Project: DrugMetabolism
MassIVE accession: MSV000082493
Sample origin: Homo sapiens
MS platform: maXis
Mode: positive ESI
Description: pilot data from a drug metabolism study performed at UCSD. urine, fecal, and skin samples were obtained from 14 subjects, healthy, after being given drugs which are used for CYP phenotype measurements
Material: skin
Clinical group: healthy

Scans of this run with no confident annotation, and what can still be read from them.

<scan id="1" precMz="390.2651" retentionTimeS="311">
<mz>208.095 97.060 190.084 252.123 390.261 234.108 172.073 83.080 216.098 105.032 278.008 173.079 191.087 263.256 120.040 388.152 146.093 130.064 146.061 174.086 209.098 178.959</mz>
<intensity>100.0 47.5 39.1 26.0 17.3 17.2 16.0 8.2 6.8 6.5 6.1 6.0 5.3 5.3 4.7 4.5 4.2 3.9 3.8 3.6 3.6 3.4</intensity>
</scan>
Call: Tentative composition C23H36NO4+. Estimated probability 0.58.
Peak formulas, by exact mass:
- 390.261 = precursor
- 252.123 = C13H18NO4+
- 208.095 = C11H14NO3+
- 190.084 = C11H12NO2+
- 105.032 = C7H5O+

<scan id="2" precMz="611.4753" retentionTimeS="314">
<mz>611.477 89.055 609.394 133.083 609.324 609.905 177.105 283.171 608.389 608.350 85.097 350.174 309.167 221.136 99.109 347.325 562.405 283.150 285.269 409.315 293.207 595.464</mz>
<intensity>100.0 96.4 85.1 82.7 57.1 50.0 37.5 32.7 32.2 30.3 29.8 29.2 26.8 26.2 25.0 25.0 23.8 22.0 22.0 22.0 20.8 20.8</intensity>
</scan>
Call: Tentative composition C32H67O10+. A better scan would help confirm this. Much of the strong signal is not assigned to this ion.

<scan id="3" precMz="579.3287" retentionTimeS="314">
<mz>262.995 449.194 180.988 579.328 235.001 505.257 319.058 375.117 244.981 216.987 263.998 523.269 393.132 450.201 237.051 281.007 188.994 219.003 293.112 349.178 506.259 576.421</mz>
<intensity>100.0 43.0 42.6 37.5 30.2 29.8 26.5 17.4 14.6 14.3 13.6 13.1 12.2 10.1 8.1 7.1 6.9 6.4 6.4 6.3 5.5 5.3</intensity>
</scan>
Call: Tentative composition C28H52O10P+. Estimated probability 0.67.
Peak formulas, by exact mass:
- 579.328 = precursor
- 523.269 = C24H44O10P+ loss of C4H8
- 505.257 = C24H42O9P+ loss of C4H10O
- 449.194 = C20H34O9P+
- 393.132 = C16H26O9P+
- 349.178 = C16H30O6P+
- 293.112 = C12H22O6P+
- 244.981 = C8H6O7P+
- 237.051 = C8H14O6P+
- 219.003 = C7H8O6P+
- 216.987 = C7H6O6P+
- 188.994 = C6H6O5P+
- 180.988 = C4H6O6P+

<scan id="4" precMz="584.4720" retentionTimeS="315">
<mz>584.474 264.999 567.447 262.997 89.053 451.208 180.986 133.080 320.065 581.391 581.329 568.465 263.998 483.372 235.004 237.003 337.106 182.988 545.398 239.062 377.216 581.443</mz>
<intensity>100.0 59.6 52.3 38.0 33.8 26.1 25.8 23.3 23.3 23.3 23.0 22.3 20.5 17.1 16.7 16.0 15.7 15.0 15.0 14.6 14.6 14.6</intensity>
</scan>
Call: Tentative composition C30H66NO9+. A better scan would help confirm this.

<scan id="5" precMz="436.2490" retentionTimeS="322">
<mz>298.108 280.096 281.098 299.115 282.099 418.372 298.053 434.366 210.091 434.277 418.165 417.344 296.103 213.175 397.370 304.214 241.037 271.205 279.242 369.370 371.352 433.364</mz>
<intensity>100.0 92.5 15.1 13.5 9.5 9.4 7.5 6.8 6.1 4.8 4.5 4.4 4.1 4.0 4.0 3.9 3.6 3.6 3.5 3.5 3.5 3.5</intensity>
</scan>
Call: Tentative composition C27H34NO4+. Estimated probability 0.72.
Structure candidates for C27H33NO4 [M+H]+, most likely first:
- COc1ccc(N2C(=O)c3ccccc3C2CC(=O)OC2CC(C)CCC2C(C)C)cc1, p=0.18
- CC1CCC(C(C)C)C(OC(=O)c2cccc(N3C(=O)C4C5C=CC(CC5)C4C3=O)c2)C1 (in silico), p=0.08
- other, p=0.74
Peak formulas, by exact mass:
- 298.108 = C17H16NO4+
- 280.096 = C17H14NO3+
- 210.091 = C14H12NO+

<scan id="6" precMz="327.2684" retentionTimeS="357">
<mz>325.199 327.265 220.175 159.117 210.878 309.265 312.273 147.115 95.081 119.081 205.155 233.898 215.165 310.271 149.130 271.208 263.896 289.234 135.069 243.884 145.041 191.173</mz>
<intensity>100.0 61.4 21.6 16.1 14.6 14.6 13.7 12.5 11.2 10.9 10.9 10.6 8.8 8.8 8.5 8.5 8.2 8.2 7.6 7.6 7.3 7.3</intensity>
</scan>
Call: Tentative composition C23H35O+. Possibly formed in the source. Much of the strong signal is not assigned to this ion.

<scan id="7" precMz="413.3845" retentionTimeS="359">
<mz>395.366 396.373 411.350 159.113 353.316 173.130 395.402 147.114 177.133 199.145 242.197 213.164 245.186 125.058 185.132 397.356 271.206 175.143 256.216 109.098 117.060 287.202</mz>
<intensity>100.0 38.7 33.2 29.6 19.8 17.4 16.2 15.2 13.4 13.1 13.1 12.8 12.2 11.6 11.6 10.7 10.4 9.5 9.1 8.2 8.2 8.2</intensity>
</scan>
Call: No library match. No formula scored well.

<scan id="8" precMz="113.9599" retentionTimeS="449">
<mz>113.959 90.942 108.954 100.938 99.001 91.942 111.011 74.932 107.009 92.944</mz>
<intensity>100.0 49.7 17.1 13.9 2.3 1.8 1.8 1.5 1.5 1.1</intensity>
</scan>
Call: Reads as inorganic or metal-containing ion. Estimated probability 0.80.

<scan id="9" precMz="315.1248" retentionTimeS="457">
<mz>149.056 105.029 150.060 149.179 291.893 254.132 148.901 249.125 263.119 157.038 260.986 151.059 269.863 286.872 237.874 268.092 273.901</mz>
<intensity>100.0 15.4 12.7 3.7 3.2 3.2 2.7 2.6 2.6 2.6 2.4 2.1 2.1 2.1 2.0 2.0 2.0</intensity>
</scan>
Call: Tentative composition C18H19O5+. A better scan would help confirm this. Much of the strong signal is not assigned to this ion.
